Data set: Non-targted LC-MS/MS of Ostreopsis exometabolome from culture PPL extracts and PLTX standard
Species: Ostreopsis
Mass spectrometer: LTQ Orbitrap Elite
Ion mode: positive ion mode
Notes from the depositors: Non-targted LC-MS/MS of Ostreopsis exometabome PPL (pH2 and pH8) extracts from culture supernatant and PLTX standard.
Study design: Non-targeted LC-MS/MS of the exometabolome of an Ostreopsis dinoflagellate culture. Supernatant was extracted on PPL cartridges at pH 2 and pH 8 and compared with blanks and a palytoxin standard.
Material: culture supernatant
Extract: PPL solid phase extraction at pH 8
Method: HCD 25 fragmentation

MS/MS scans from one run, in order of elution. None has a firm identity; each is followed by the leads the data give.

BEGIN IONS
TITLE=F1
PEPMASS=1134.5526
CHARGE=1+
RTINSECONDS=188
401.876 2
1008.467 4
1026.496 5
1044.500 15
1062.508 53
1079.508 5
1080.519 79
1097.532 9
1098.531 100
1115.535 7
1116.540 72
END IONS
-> Neutral losses: H2O to 1116.540, 2 H2O to 1098.531, 3 H2O to 1080.519.

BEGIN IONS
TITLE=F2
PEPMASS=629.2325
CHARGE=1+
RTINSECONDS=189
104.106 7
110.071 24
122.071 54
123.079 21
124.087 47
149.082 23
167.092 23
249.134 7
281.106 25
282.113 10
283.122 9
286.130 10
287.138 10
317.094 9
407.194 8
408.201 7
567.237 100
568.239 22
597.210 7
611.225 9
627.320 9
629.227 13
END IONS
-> Low-mass fragments fit 124.087 C6H10N3+, 122.071 C6H8N3+, 110.071 C5H8N3+, 104.106 C5H14NO+.

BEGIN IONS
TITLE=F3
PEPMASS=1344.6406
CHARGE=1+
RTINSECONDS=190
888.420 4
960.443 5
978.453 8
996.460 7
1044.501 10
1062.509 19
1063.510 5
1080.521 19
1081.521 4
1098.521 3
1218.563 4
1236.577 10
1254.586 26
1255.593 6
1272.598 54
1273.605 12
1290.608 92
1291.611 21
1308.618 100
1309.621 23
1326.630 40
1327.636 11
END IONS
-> Neutral losses: H2O to 1326.630, 2 H2O to 1308.618, 3 H2O to 1290.608.
